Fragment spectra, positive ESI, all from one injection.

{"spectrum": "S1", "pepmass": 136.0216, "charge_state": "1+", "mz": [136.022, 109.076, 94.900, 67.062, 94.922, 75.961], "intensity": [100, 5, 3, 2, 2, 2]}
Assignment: Ion formula probably C7H6NS+. It comes off at 486 s.

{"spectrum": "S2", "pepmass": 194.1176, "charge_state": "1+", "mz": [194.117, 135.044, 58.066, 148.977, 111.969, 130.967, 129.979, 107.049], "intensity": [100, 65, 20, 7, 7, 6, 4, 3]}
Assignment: Losses from the precursor: C3H9N to 135.044. Ion formula C11H16NO2+; adduct and structure open. This scan alone may not settle the call. It comes off at 486 s.
Possible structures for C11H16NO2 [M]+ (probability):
- (4-carboxyphenyl)methyl-trimethylazanium, C[N+](C)(C)Cc1ccc(C(=O)O)cc1 (0.47)
- other (0.53)

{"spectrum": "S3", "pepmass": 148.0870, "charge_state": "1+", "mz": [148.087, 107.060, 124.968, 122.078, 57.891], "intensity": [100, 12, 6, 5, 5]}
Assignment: Ion formula probably C8H10N3+. It comes off at 494 s.

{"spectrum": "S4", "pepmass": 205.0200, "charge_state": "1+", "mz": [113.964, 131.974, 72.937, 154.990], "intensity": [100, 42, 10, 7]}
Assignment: Reads as inorganic or metal-containing ion. It comes off at 494 s.

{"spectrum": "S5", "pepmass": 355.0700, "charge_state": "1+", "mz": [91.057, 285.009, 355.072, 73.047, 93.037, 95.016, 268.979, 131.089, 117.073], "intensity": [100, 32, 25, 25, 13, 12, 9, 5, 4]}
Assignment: Reads as siloxane background ion. It comes off at 496 s.

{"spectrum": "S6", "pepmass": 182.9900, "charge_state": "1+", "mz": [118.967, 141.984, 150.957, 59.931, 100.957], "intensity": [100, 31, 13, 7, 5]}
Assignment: Reads as inorganic or metal-containing ion. It comes off at 498 s.

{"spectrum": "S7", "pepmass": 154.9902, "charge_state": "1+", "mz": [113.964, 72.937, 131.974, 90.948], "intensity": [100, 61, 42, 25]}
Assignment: Reads as inorganic or metal-containing ion. It comes off at 504 s.

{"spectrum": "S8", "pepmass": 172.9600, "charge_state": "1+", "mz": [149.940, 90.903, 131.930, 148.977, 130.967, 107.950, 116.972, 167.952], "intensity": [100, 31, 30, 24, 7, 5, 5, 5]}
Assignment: Reads as inorganic or metal-containing ion. It comes off at 505 s.

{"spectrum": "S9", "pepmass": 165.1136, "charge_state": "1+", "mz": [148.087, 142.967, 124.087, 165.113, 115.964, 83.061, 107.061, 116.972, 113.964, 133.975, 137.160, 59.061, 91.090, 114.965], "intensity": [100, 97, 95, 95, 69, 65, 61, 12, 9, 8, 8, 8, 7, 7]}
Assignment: Losses from the precursor: NH3 to 148.087. Ion formula probably C8H13N4+. It comes off at 505 s.

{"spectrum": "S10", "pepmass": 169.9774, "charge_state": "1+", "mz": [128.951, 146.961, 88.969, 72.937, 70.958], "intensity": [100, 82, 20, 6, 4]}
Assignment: Reads as inorganic or metal-containing ion. It comes off at 506 s.

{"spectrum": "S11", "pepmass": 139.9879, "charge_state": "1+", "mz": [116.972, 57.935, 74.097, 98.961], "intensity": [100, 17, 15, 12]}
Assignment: Reads as inorganic or metal-containing ion. It comes off at 513 s.

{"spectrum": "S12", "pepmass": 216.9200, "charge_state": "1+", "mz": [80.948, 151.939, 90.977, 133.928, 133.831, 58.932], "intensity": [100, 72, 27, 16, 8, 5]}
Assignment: Reads as inorganic or metal-containing ion. It comes off at 513 s.

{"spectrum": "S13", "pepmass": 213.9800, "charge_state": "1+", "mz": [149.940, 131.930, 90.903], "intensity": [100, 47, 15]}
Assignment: Reads as inorganic or metal-containing ion. It comes off at 515 s.

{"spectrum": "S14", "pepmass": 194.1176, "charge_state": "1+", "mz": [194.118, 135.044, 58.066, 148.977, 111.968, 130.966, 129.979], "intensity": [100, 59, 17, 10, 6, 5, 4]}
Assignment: Losses from the precursor: C3H9N to 135.044. Ion formula C11H16NO2+; adduct and structure open. This scan alone may not settle the call. It comes off at 517 s.
Possible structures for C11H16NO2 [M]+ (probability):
- (4-carboxyphenyl)methyl-trimethylazanium, C[N+](C)(C)Cc1ccc(C(=O)O)cc1 (0.47)
- other (0.53)

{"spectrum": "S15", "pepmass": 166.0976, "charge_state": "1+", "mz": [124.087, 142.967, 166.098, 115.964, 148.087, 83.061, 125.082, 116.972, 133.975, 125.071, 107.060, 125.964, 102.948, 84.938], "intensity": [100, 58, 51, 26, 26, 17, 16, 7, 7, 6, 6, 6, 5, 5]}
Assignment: Losses from the precursor: H2O to 148.087, C2H2O to 124.087. Ion C8H12N3O+, likely [M+H]+ of C8H11N3O; structure open. It comes off at 523 s.

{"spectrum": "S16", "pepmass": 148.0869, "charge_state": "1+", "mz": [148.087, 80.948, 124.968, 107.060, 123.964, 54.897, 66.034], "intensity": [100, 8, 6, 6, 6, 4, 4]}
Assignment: Ion formula probably C8H10N3+. It comes off at 524 s.

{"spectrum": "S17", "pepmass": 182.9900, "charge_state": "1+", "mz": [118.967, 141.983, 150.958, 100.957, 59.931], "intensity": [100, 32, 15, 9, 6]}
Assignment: Reads as inorganic or metal-containing ion. It comes off at 528 s.

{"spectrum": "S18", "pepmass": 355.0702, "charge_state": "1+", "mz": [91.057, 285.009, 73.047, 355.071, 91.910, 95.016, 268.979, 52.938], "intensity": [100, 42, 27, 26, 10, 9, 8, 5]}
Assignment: Reads as siloxane background ion. It comes off at 531 s.

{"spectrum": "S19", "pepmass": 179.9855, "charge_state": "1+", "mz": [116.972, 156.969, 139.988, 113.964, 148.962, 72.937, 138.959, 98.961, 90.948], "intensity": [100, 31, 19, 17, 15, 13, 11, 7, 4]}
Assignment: Probably not a sample metabolite as such: iron adduct ion, FeC5H6N3O+. It comes off at 532 s.

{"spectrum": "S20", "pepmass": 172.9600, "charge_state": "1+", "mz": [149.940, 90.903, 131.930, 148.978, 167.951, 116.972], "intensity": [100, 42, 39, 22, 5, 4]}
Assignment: Reads as inorganic or metal-containing ion. It comes off at 535 s.

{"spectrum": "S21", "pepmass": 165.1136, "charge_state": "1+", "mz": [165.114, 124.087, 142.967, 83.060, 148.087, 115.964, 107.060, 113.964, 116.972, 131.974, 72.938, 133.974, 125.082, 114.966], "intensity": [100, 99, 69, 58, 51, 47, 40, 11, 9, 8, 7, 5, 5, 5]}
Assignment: Losses from the precursor: NH3 to 148.087. Ion formula probably C8H13N4+. It comes off at 536 s.

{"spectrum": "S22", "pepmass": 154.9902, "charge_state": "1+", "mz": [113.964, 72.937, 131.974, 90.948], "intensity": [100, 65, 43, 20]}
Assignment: Reads as inorganic or metal-containing ion. It comes off at 536 s.

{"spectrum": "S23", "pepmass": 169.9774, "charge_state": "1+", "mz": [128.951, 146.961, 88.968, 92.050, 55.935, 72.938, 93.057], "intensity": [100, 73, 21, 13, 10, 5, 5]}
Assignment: Reads as inorganic or metal-containing ion. It comes off at 536 s.

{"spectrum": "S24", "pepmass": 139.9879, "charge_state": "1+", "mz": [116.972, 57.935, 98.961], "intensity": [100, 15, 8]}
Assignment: Reads as inorganic or metal-containing ion. This scan alone may not settle the call. It comes off at 544 s.

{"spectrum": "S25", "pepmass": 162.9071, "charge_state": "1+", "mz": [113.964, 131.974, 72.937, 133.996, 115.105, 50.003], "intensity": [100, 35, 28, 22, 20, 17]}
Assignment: Reads as inorganic or metal-containing ion. This scan alone may not settle the call. It comes off at 546 s.

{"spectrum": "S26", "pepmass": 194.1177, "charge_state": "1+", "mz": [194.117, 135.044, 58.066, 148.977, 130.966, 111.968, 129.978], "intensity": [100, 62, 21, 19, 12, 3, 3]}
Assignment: Losses from the precursor: C3H9N to 135.044. Tentatively (4-carboxyphenyl)methyl-trimethylazanium, C[N+](C)(C)Cc1ccc(C(=O)O)cc1 (C11H16NO2, [M]+). It comes off at 547 s.
Possible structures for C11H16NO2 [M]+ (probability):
- (4-carboxyphenyl)methyl-trimethylazanium, C[N+](C)(C)Cc1ccc(C(=O)O)cc1 (0.55)
- (3-carboxyphenyl)methyl-trimethylazanium, C[N+](C)(C)Cc1cccc(C(=O)O)c1 (0.06)
- other (0.39)

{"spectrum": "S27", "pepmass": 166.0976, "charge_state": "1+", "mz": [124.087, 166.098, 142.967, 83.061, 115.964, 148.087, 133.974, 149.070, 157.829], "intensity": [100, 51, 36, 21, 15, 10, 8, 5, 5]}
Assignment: Losses from the precursor: C2H2O to 124.087. Ion C8H12N3O+, likely [M+H]+ of C8H11N3O; structure open. It comes off at 554 s.
Possible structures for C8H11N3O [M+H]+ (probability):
- N-(1-methyl-2-methylidenepyrimidin-4-yl)acetamide, C=C1N=C(NC(C)=O)C=CN1C (0.09)
- N-(2,4-diaminophenyl)acetamide, CC(=O)Nc1ccc(N)cc1N (0.05)
- CC(=O)Nc1cc(C)cc(N)n1 (in silico) (0.05)
- CC(=O)Nc1nc(N)ccc1C (in silico) (0.04)
- CC(=O)Nc1ccc(C)c(N)n1 (in silico) (0.04)
- other (0.73)

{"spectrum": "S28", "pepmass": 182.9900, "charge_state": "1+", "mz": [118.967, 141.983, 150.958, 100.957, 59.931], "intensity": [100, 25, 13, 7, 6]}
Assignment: Reads as inorganic or metal-containing ion. It comes off at 558 s.

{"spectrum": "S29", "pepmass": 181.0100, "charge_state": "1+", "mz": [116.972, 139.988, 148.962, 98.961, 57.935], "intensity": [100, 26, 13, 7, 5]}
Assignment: Reads as inorganic or metal-containing ion. It comes off at 562 s.

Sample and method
Acquired on: Q Exactive
Method: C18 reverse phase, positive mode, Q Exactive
Run type: blank
Data set: ONR Primary - Stool
